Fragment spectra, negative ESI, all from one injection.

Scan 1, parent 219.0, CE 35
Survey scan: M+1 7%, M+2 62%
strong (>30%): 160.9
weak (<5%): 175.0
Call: The ion is C8H5Cl2O3-. This scan alone may not settle the call. tR 56.6 min.

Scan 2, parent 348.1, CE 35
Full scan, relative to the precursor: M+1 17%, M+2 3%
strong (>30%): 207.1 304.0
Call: [M-H]- of C16H19N3O4S; a weak lead is Ampicillin, CC1(C)SC2C(NC(=O)C(N)c3ccccc3)C(=O)N2C1C(=O)O or something close to it. This scan alone may not settle the call. tR 56.6 min.
Chance of each structure for C16H19N3O4S [M-H]-: Ampicillin, CC1(C)SC2C(NC(=O)C(N)c3ccccc3)C(=O)N2C1C(=O)O (56%) | CC1(C)SC2CN(NC(=O)Cc3ccccc3)C(=O)N2C1C(=O)O (3%) | CC1(C(=O)O)CSC2C(NC(=O)C(N)c3ccccc3)C(=O)N2C1 (3%) | something else (38%)

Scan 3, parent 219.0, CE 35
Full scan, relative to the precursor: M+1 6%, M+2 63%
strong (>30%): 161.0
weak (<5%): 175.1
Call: The ion is C8H5Cl2O3-. This scan alone may not settle the call. tR 56.6 min.

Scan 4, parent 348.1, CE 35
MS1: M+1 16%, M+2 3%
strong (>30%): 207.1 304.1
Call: Ion formula probably C16H18N3O4S-. This scan alone may not settle the call. tR 56.6 min.

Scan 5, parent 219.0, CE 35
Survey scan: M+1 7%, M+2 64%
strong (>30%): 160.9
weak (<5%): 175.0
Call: The ion is C8H5Cl2O3-. This scan alone may not settle the call. tR 56.6 min.

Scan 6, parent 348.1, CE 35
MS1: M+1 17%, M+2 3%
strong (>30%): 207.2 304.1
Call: Ion formula probably C16H18N3O4S-. This scan alone may not settle the call. tR 56.7 min.

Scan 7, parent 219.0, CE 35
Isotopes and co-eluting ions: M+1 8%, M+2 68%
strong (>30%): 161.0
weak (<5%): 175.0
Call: The ion is C8H5Cl2O3-. This scan alone may not settle the call. tR 56.7 min.

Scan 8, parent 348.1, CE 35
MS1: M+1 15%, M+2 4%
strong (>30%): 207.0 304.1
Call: Ion formula probably C16H18N3O4S-. This scan alone may not settle the call. tR 56.7 min.

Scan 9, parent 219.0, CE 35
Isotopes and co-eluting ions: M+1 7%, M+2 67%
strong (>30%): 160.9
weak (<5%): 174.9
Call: Ion formula probably C8H5Cl2O3-. tR 56.7 min.

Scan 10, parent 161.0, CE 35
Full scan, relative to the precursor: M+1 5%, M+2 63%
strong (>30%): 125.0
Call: Ion formula probably C6H3Cl2O-. May be an in-source fragment. tR 56.7 min.

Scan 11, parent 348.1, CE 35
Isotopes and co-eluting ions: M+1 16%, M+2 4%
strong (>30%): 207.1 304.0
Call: [M-H]- of C16H19N3O4S; a weak lead is Ampicillin, CC1(C)SC2C(NC(=O)C(N)c3ccccc3)C(=O)N2C1C(=O)O or something close to it. This scan alone may not settle the call. tR 56.7 min.
Chance of each structure for C16H19N3O4S [M-H]-: Ampicillin, CC1(C)SC2C(NC(=O)C(N)c3ccccc3)C(=O)N2C1C(=O)O (56%) | CC1(C)SC2CN(NC(=O)Cc3ccccc3)C(=O)N2C1C(=O)O (3%) | CC1(C(=O)O)CSC2C(NC(=O)C(N)c3ccccc3)C(=O)N2C1 (3%) | something else (38%)

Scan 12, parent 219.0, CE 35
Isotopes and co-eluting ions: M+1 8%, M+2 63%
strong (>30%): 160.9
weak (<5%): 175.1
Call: The ion is C8H5Cl2O3-. This scan alone may not settle the call. tR 56.7 min.

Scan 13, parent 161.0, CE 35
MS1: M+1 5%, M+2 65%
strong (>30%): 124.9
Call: The ion is C6H3Cl2O-. May be an in-source fragment. tR 56.7 min.

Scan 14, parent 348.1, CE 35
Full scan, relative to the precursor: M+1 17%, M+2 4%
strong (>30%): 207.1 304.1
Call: Ion formula probably C16H18N3O4S-. This scan alone may not settle the call. tR 56.7 min.

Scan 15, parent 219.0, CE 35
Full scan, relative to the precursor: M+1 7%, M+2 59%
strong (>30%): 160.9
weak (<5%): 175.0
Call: Ion formula probably C8H5Cl2O3-. tR 56.8 min.

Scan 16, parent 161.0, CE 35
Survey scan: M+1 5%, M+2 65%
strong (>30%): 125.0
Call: The ion is C6H3Cl2O-. May be an in-source fragment. tR 56.8 min.

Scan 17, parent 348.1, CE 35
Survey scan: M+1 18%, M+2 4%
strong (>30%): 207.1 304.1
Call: [M-H]- of C16H19N3O4S; a weak lead is Ampicillin, CC1(C)SC2C(NC(=O)C(N)c3ccccc3)C(=O)N2C1C(=O)O or something close to it. This scan alone may not settle the call. tR 56.8 min.
Chance of each structure for C16H19N3O4S [M-H]-: Ampicillin, CC1(C)SC2C(NC(=O)C(N)c3ccccc3)C(=O)N2C1C(=O)O (56%) | CC1(C)SC2CN(NC(=O)Cc3ccccc3)C(=O)N2C1C(=O)O (3%) | CC1(C(=O)O)CSC2C(NC(=O)C(N)c3ccccc3)C(=O)N2C1 (3%) | something else (38%)

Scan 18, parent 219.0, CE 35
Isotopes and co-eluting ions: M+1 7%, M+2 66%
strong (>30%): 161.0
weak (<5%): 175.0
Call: Ion formula probably C8H5Cl2O3-. This scan alone may not settle the call. tR 56.8 min.

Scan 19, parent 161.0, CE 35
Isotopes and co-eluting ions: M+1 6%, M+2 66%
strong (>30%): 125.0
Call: Ion formula probably C6H3Cl2O-. May be an in-source fragment. tR 56.8 min.

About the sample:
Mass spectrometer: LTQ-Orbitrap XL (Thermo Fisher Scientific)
Sample: a blank or control run
Project: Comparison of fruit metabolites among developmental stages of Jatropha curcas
